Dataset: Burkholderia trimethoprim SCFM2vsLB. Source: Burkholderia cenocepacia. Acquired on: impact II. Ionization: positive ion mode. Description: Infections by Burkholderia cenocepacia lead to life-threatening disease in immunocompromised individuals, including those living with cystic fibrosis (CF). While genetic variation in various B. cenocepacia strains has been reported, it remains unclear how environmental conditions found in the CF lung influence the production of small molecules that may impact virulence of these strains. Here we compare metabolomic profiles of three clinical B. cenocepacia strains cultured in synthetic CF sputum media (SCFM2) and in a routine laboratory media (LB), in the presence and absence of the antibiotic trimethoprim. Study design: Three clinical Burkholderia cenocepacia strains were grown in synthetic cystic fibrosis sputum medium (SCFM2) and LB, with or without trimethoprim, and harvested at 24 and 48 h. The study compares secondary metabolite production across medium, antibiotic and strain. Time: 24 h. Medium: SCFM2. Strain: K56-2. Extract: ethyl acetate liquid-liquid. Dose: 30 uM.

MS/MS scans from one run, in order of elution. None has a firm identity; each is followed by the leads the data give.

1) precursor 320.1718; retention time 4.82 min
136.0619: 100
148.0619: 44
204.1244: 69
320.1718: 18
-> Assigned ions: 204.1244 C10H14N5+, 148.0619 C6H6N5+, 136.0619 C5H6N5+. C15H22N5O3+; most likely C15H21N5O3 as [M+H]+. No structure assigned.
Structure candidates for C15H21N5O3 [M+H]+, most likely first: CC(C)=CCNc1ncnc2c1ncn2C1CC(O)C(CO)O1: 30%; 5  -Deoxy-deoxyzeatin riboside, CC(C)=CCNc1ncnc2c1ncn2C1OC(C)C(O)C1O: 4%; something else: 66%

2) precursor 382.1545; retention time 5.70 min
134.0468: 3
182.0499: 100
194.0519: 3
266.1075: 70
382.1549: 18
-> Tentative composition C16H24N5O4S+. Class: Purine nucleosides.
Structure candidates for C16H23N5O4S [M+H]+, most likely first: CSc1nc(NCC=C(C)C)c2ncn(C3OC(CO)C(O)C3O)c2n1: 40%; C=C(C)CCC1(n2cnc3c(N)nc(SC)nc32)OC(CO)C(O)C1O: 4%; CSc1nc(NCC=C(C)CO)c2ncn(C3CC(O)C(CO)O3)c2n1 (in silico): 3%; something else: 53%

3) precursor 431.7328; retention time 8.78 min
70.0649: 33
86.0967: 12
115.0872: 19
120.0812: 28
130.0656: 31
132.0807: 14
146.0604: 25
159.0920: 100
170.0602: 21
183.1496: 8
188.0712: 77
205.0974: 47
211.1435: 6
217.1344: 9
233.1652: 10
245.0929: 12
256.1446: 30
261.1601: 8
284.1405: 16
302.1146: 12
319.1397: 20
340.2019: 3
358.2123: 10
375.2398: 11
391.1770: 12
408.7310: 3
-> Small ions: 130.0656 C9H8N+, 115.0872 C5H11N2O+, 86.0967 C5H12N+, 70.0649 C4H8N+. Often a marker: 130.0656 (indole methylene), 70.0649 (proline immonium); isomers are possible.

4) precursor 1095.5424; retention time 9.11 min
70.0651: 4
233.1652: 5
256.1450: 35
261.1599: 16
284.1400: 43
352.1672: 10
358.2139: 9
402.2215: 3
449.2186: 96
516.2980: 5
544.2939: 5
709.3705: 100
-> Peaks explained: 233.1652 C14H21N2O+, 70.0651 C4H8N+. C63H71N10O8+; most likely C63H70N10O8 as [M+H]+. No structure assigned.

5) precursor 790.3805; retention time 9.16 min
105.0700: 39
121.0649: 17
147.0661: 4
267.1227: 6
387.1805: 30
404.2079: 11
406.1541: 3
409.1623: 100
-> C44H56NO12+; most likely C22H26O6 as [2M+NH4]+. No structure assigned. This ion alone may not settle the call.

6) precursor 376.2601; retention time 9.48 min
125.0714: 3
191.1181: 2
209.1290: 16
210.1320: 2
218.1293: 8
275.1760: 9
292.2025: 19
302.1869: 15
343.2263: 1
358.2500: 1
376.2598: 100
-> Fragments: 292.2025 C16H26N3O2+, 209.1290 C11H17N2O2+. Tentatively CC(C)(C)C(=O)Nc1cc(NC(=O)C(C)(C)C)cc(NC(=O)C(C)(C)C)c1 (C21H33N3O3, [M+H]+). Class: Benzene and substituted derivatives.
Structure candidates for C21H33N3O3 [M+H]+, most likely first: CC(C)(C)C(=O)Nc1cc(NC(=O)C(C)(C)C)cc(NC(=O)C(C)(C)C)c1: 69%; something else: 31%

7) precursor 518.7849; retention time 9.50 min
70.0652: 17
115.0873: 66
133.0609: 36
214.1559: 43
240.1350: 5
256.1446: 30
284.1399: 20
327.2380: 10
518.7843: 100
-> Small ions: 115.0873 C5H11N2O+, 70.0652 C4H8N+. Often a marker: 70.0652 (proline immonium); isomers are possible.

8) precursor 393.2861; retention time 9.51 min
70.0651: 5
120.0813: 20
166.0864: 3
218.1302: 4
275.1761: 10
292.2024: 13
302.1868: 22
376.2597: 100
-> Losses from the precursor: NH3 to 376.2597. Fragment formulas: 376.2597 C21H34N3O3+, 292.2024 C16H26N3O2+, 275.1761 C16H23N2O2+, 120.0813 C8H10N+, 70.0651 C4H8N+. Tentatively CC(C)(C)C(=O)Nc1cc(NC(=O)C(C)(C)C)cc(NC(=O)C(C)(C)C)c1 (C21H33N3O3, [M+NH4]+).
Structure candidates for C21H33N3O3 [M+NH4]+, most likely first: CC(C)(C)C(=O)Nc1cc(NC(=O)C(C)(C)C)cc(NC(=O)C(C)(C)C)c1: 63%; N-[3,5-bis(2-methylbutanoylamino)phenyl]-2-methylbutanamide, CCC(C)C(=O)Nc1cc(NC(=O)C(C)CC)cc(NC(=O)C(C)CC)c1: 5%; something else: 32%

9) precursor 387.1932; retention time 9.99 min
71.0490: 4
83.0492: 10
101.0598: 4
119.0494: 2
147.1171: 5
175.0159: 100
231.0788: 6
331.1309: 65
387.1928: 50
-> Losses from the precursor: C4H8 to 331.1309. Fragment formulas: 331.1309 C17H19N2O5+, 83.0492 C5H7O+. Tentative composition C21H27N2O5+.

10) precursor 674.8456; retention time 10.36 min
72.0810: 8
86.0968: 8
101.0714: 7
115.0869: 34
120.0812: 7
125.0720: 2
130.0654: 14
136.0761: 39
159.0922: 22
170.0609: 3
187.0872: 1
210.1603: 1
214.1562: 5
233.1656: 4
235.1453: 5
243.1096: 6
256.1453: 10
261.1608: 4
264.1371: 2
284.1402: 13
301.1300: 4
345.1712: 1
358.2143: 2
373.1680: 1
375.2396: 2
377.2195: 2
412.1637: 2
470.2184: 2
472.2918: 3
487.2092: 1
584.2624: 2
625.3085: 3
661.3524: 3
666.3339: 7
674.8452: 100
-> Small ions: 115.0869 C5H11N2O+, 101.0714 C4H9N2O+, 86.0968 C5H12N+, 72.0810 C4H10N+. Often a marker: 86.0968 (leucine or isoleucine immonium); isomers are possible.

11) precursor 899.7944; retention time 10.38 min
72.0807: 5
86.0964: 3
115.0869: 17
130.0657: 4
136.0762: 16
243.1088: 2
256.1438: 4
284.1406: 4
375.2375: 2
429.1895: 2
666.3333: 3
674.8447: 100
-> Small ions: 115.0869 C5H11N2O+, 72.0807 C4H10N+.

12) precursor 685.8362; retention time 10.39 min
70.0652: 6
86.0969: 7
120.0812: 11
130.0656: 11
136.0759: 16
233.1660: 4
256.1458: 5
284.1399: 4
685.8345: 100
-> Small ions: 86.0969 C5H12N+, 70.0652 C4H8N+. Often a marker: 86.0969 (leucine or isoleucine immonium), 70.0652 (proline immonium); isomers are possible.

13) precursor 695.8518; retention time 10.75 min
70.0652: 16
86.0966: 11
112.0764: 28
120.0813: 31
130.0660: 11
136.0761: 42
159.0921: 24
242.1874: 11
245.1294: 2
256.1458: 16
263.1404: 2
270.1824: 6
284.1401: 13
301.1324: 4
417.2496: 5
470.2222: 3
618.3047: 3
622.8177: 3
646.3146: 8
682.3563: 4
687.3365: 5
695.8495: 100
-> Small ions: 120.0813 C8H10N+, 86.0966 C5H12N+, 70.0652 C4H8N+. Often a marker: 120.0813 (phenylalanine immonium), 86.0966 (leucine or isoleucine immonium), 70.0652 (proline immonium); isomers are possible.

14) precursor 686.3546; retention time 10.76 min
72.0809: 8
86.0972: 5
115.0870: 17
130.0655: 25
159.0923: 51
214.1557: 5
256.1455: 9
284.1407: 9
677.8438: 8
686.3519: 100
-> Small ions: 115.0870 C5H11N2O+, 86.0972 C5H12N+, 72.0809 C4H10N+.

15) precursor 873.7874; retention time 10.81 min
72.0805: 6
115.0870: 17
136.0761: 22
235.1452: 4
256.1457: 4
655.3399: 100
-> Small ions: 115.0870 C5H11N2O+, 72.0805 C4H10N+.

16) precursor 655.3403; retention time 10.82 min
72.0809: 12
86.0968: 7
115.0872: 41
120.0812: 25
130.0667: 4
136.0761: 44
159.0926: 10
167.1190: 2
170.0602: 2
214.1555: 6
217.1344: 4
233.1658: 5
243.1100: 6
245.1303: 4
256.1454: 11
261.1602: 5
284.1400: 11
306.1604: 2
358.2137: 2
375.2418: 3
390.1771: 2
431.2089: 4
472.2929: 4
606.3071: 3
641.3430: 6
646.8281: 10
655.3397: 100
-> Small ions: 115.0872 C5H11N2O+, 86.0968 C5H12N+, 72.0809 C4H10N+. Often a marker: 86.0968 (leucine or isoleucine immonium); isomers are possible. Tentative formulas, best first: C28H47N8O10+ (score 0.15, explains 95%).
